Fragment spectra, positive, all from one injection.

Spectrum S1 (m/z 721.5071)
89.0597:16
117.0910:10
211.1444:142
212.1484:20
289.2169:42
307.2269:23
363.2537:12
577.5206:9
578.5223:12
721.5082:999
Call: Small ions: 89.0597 C4H9O2+. No formula scored well. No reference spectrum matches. RT 1768 s.

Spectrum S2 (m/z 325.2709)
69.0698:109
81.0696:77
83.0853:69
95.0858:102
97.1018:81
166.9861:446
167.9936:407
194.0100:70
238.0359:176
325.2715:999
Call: Composition C18H38NaO3+; not identified further. This ion alone may not settle the call. RT 1840 s.

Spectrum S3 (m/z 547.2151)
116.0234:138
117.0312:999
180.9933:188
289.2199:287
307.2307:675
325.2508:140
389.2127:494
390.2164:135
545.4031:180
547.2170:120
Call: Likely formula C27H40O6S2 ([M+Na]+, ion C27H40NaO6S2+). A better scan would help confirm this. RT 1817 s.
Chance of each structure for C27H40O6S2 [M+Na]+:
- 0.39 diphenyl pentadecane-1,1-disulfonate, CCCCCCCCCCCCCCC(S(=O)(=O)Oc1ccccc1)S(=O)(=O)Oc1ccccc1
- 0.61 something else
Annotated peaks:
- m/z 116.0234 C6H5NaO+•
- m/z 117.0312 C6H6NaO+
- m/z 180.9933 C6H6NaO3S+
- m/z 289.2199 C16H33O2S+
- m/z 307.2307 C16H35O3S+
- m/z 325.2508 C21H34NaO+
- m/z 547.2170 C27H40NaO6S2+ (precursor)

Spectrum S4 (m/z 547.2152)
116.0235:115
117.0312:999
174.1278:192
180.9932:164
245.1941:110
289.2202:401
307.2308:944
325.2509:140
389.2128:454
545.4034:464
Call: Likely formula C27H40O6S2 ([M+Na]+, ion C27H40NaO6S2+). A better scan would help confirm this. RT 1815 s.
Chance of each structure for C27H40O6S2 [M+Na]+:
- 0.35 diphenyl pentadecane-1,1-disulfonate, CCCCCCCCCCCCCCC(S(=O)(=O)Oc1ccccc1)S(=O)(=O)Oc1ccccc1
- 0.65 something else
Annotated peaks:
- m/z 116.0235 C6H5NaO+•
- m/z 117.0312 C6H6NaO+
- m/z 180.9932 C6H6NaO3S+
- m/z 245.1941 C14H29OS+
- m/z 289.2202 C16H33O2S+
- m/z 307.2308 C16H35O3S+
- m/z 325.2509 C21H34NaO+

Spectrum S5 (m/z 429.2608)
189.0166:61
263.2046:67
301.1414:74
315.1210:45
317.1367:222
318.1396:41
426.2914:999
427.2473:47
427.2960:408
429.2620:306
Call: Likely formula C24H38O5 ([M+Na]+, ion C24H38NaO5+). Some main peaks are unassigned, so the spectrum may be mixed. RT 1803 s.

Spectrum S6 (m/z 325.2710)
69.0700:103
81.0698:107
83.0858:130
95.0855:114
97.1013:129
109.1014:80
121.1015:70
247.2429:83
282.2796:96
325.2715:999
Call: Best ion formula, uncertain: C18H38NaO3+. This ion alone may not settle the call. RT 1837 s.
Annotated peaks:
- m/z 69.0700 C5H9+
- m/z 81.0698 C6H9+
- m/z 83.0858 C6H11+
- m/z 95.0855 C7H11+
- m/z 97.1013 C7H13+
- m/z 109.1014 C8H13+
- m/z 121.1015 C9H13+
- m/z 247.2429 C18H31+
- m/z 325.2715 C18H38NaO3+ (precursor)

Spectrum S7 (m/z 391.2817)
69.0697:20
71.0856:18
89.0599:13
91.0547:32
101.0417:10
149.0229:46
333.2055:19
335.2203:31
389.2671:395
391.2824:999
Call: Likely formula C22H40O4 ([M+Na]+, ion C22H40NaO4+). RT 1780 s.

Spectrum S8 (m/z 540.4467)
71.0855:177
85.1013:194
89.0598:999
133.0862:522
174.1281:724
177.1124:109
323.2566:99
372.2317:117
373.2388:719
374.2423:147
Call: Best ion formula, uncertain: C28H62NO8+. Likely class: Organooxygen compounds. RT 1805 s.
Annotated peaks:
- m/z 71.0855 C5H11+
- m/z 85.1013 C6H13+
- m/z 174.1281 C12H16N+

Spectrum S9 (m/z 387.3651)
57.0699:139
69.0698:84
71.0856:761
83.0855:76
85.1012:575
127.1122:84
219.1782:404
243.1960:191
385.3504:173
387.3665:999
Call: Likely formula C24H50OS ([M+H]+, ion C24H51OS+). RT 1838 s.
Chance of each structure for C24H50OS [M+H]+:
- 0.29 1-dodecylsulfinyldodecane, CCCCCCCCCCCCS(=O)CCCCCCCCCCCC
- 0.06 5-dodecan-5-ylsulfinyldodecane, CCCCCCCC(CCCC)S(=O)C(CCCC)CCCCCCC
- 0.65 something else
Annotated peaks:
- m/z 57.0699 C4H9+
- m/z 69.0698 C5H9+
- m/z 71.0856 C5H11+
- m/z 83.0855 C6H11+
- m/z 85.1012 C6H13+
- m/z 127.1122 C8H15O+
- m/z 219.1782 C12H27OS+
- m/z 387.3665 C24H51OS+ (precursor)

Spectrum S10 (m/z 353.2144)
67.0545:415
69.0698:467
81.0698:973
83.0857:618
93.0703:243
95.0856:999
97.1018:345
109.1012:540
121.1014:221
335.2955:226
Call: Small ions: 121.1014 C9H13+, 109.1012 C8H13+, 97.1018 C7H13+, 95.0856 C7H11+, 93.0703 C7H9+, 83.0857 C6H11+, 81.0698 C6H9+, 69.0698 C5H9+, 67.0545 C5H7+. No formula scored well. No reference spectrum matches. RT 1769 s.

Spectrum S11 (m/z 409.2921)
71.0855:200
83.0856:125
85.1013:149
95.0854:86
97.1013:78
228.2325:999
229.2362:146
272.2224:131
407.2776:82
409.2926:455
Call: Small ions: 97.1013 C7H13+, 95.0854 C7H11+, 85.1013 C6H13+, 83.0856 C6H11+, 71.0855 C5H11+. No formula scored well. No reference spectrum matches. RT 1837 s.

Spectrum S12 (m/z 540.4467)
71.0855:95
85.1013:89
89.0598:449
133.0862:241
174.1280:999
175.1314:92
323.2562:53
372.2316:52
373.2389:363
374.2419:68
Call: Best ion formula, uncertain: C28H62NO8+. Likely class: Organooxygen compounds. RT 1806 s.
Annotated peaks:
- m/z 71.0855 C5H11+
- m/z 85.1013 C6H13+
- m/z 174.1280 C12H16N+

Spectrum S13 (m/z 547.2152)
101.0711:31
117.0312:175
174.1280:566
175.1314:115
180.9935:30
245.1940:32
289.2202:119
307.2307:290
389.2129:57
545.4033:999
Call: Composition C27H40NaO6S2+; not identified further. A better scan would help confirm this. Some main peaks are unassigned, so the spectrum may be mixed. RT 1810 s.

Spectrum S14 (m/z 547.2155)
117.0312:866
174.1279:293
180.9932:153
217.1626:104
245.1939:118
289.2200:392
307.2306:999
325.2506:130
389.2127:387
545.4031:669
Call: Likely formula C27H40O6S2 ([M+Na]+, ion C27H40NaO6S2+). A better scan would help confirm this. RT 1814 s.
Chance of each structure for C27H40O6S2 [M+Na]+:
- 0.39 diphenyl pentadecane-1,1-disulfonate, CCCCCCCCCCCCCCC(S(=O)(=O)Oc1ccccc1)S(=O)(=O)Oc1ccccc1
- 0.61 something else
Annotated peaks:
- m/z 117.0312 C6H6NaO+
- m/z 180.9932 C6H6NaO3S+
- m/z 217.1626 C12H25OS+
- m/z 245.1939 C14H29OS+
- m/z 289.2200 C16H33O2S+
- m/z 307.2306 C16H35O3S+
- m/z 325.2506 C21H34NaO+

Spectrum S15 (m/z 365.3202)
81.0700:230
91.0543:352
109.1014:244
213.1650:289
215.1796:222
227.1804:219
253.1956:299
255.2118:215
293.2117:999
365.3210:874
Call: Composition C27H41+; not identified further. This ion alone may not settle the call. RT 1761 s.
Annotated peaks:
- m/z 81.0700 C6H9+
- m/z 91.0543 C7H7+
- m/z 109.1014 C8H13+
- m/z 213.1650 C16H21+
- m/z 215.1796 C16H23+
- m/z 227.1804 C17H23+
- m/z 253.1956 C19H25+
- m/z 255.2118 C19H27+
- m/z 365.3210 C27H41+ (precursor)

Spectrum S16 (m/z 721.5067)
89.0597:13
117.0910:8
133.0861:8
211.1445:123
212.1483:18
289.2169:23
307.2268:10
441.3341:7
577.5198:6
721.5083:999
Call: Small ions: 133.0861 C6H13O3+, 89.0597 C4H9O2+. No formula scored well. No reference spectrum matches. RT 1769 s.

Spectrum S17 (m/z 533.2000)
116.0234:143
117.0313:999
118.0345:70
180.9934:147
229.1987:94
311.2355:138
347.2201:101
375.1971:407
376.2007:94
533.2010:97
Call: Likely formula C26H38O6S2 ([M+Na]+, ion C26H38NaO6S2+). RT 1770 s.
Chance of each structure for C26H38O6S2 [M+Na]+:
- 0.14 CCCCCCCCCCCCCC(S(=O)(=O)Oc1ccccc1)S(=O)(=O)Oc1ccccc1 (in silico)
- 0.86 something else
Annotated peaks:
- m/z 116.0234 C6H5NaO+•
- m/z 117.0313 C6H6NaO+
- m/z 180.9934 C6H6NaO3S+
- m/z 229.1987 C14H29S+
- m/z 311.2355 C20H32NaO+
- m/z 347.2201 C19H32NaO4+
- m/z 533.2010 C26H38NaO6S2+ (precursor)

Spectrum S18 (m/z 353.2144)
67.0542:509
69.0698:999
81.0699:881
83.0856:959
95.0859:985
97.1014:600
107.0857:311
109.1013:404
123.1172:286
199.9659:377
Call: Small ions: 123.1172 C9H15+, 109.1013 C8H13+, 107.0857 C8H11+, 97.1014 C7H13+, 95.0859 C7H11+, 83.0856 C6H11+, 81.0699 C6H9+, 69.0698 C5H9+, 67.0542 C5H7+. No formula scored well. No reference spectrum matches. RT 1772 s.

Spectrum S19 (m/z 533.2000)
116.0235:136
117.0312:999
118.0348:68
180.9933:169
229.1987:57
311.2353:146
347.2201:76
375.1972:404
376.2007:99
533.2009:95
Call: Likely formula C26H38O6S2 ([M+Na]+, ion C26H38NaO6S2+). RT 1772 s.
Chance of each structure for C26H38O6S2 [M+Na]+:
- 0.14 CCCCCCCCCCCCCC(S(=O)(=O)Oc1ccccc1)S(=O)(=O)Oc1ccccc1 (in silico)
- 0.86 something else
Annotated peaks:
- m/z 116.0235 C6H5NaO+•
- m/z 117.0312 C6H6NaO+
- m/z 180.9933 C6H6NaO3S+
- m/z 229.1987 C14H29S+
- m/z 311.2353 C20H32NaO+
- m/z 347.2201 C19H32NaO4+
- m/z 533.2009 C26H38NaO6S2+ (precursor)

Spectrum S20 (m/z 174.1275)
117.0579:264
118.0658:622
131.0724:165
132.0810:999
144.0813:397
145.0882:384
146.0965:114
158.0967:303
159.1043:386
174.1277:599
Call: [M+H]+ of C12H15N, probably 2,2,4-Trimethyl-1,2-dihydroquinoline, CC1=CC(C)(C)Nc2ccccc21. Likely class: Quinolines and derivatives. RT 1808 s.
Chance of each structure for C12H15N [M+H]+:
- 0.84 2,2,4-Trimethyl-1,2-dihydroquinoline, CC1=CC(C)(C)Nc2ccccc21
- 0.16 something else
Annotated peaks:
- m/z 117.0579 C8H7N+•
- m/z 118.0658 C8H8N+
- m/z 131.0724 C9H9N+•
- m/z 132.0810 C9H10N+
- m/z 144.0813 C10H10N+
- m/z 145.0882 C10H11N+•
- m/z 146.0965 C10H12N+
- m/z 158.0967 C11H12N+
- m/z 159.1043 C11H13N+•
- m/z 174.1277 C12H16N+ (precursor)

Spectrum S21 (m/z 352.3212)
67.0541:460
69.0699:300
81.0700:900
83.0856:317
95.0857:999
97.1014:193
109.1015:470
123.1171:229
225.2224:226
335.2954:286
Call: A weak lead: FA 22:3, C22H38O2, [M+NH4]+. RT 1766 s.
Annotated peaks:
- m/z 67.0541 C5H7+
- m/z 69.0699 C5H9+
- m/z 81.0700 C6H9+
- m/z 83.0856 C6H11+
- m/z 95.0857 C7H11+
- m/z 97.1014 C7H13+
- m/z 109.1015 C8H13+
- m/z 123.1171 C9H15+
- m/z 225.2224 C15H29O+
- m/z 335.2954 C22H39O2+

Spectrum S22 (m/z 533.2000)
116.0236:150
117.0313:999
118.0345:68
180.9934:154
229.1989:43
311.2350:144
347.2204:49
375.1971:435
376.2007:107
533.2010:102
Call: Likely formula C26H38O6S2 ([M+Na]+, ion C26H38NaO6S2+). RT 1773 s.
Chance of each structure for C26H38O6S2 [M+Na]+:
- 0.14 CCCCCCCCCCCCCC(S(=O)(=O)Oc1ccccc1)S(=O)(=O)Oc1ccccc1 (in silico)
- 0.86 something else
Annotated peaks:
- m/z 116.0236 C6H5NaO+•
- m/z 117.0313 C6H6NaO+
- m/z 180.9934 C6H6NaO3S+
- m/z 229.1989 C14H29S+
- m/z 311.2350 C20H32NaO+
- m/z 347.2204 C19H32NaO4+
- m/z 533.2010 C26H38NaO6S2+ (precursor)

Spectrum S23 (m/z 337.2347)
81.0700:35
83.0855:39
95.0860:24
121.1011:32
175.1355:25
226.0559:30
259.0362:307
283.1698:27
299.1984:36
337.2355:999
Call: Composition C18H34NaO4+; not identified further. RT 1792 s.

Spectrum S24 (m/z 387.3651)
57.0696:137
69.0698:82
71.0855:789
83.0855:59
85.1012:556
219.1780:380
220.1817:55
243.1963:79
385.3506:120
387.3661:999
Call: Likely formula C24H50OS ([M+H]+, ion C24H51OS+). RT 1840 s.
Chance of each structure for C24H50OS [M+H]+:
- 0.30 1-dodecylsulfinyldodecane, CCCCCCCCCCCCS(=O)CCCCCCCCCCCC
- 0.06 5-dodecan-5-ylsulfinyldodecane, CCCCCCCC(CCCC)S(=O)C(CCCC)CCCCCCC
- 0.64 something else
Annotated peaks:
- m/z 57.0696 C4H9+
- m/z 69.0698 C5H9+
- m/z 71.0855 C5H11+
- m/z 83.0855 C6H11+
- m/z 85.1012 C6H13+
- m/z 219.1780 C12H27OS+
- m/z 387.3661 C24H51OS+ (precursor)

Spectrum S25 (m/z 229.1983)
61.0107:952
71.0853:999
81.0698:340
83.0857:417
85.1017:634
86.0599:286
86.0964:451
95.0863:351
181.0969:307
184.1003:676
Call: Small ions: 85.1017 C6H13+, 83.0857 C6H11+, 71.0853 C5H11+. No formula scored well. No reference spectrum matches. RT 1774 s.

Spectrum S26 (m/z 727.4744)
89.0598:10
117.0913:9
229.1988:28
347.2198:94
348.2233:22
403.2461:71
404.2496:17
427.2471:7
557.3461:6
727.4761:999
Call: Small ions: 117.0913 C6H13O2+, 89.0598 C4H9O2+. No formula scored well. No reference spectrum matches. RT 1840 s.

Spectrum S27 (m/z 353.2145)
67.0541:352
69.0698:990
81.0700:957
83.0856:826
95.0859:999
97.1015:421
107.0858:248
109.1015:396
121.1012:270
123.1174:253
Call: Small ions: 123.1174 C9H15+, 121.1012 C9H13+, 109.1015 C8H13+, 107.0858 C8H11+, 97.1015 C7H13+, 95.0859 C7H11+, 83.0856 C6H11+, 81.0700 C6H9+, 69.0698 C5H9+, 67.0541 C5H7+. Tentative formulas, best first: C20H33O3S+ 0.42. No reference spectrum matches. RT 1771 s.

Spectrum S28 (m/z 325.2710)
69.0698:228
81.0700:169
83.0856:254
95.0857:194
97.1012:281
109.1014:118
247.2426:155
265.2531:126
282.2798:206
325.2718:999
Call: Best ion formula, uncertain: C18H38NaO3+. This ion alone may not settle the call. RT 1835 s.
Annotated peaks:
- m/z 69.0698 C5H9+
- m/z 81.0700 C6H9+
- m/z 83.0856 C6H11+
- m/z 95.0857 C7H11+
- m/z 97.1012 C7H13+
- m/z 109.1014 C8H13+
- m/z 247.2426 C18H31+
- m/z 265.2531 C18H33O+
- m/z 325.2718 C18H38NaO3+ (precursor)

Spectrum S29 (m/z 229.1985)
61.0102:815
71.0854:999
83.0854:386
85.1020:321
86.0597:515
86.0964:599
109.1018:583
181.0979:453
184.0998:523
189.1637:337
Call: Small ions: 85.1020 C6H13+, 83.0854 C6H11+, 71.0854 C5H11+. No formula scored well. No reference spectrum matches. RT 1775 s.

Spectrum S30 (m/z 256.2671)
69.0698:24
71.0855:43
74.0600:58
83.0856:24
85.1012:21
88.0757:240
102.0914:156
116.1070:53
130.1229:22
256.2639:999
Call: No formula scored well. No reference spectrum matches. RT 1801 s.

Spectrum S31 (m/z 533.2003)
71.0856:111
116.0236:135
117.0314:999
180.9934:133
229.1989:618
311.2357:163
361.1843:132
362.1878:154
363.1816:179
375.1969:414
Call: Small ions: 71.0856 C5H11+. No formula scored well. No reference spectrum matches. RT 1767 s.

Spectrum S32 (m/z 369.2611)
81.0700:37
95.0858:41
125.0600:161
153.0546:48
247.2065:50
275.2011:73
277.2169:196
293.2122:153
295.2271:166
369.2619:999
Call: Small ions: 125.0600 C7H9O2+, 95.0858 C7H11+, 81.0700 C6H9+. No formula scored well. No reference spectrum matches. RT 1786 s.

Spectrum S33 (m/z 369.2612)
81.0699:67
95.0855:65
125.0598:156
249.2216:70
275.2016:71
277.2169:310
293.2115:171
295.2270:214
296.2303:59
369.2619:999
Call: Small ions: 95.0855 C7H11+, 81.0699 C6H9+. No formula scored well. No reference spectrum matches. RT 1788 s.

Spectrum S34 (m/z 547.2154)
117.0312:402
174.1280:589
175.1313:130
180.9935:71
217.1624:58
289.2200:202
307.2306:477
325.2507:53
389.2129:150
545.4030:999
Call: Best ion formula, uncertain: C27H40NaO6S2+. A better scan would help confirm this. RT 1811 s.

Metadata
MS platform: maXis
Preparation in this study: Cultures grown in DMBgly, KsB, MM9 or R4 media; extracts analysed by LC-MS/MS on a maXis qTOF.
Run details: medium: KsB; run type: medium control
Project: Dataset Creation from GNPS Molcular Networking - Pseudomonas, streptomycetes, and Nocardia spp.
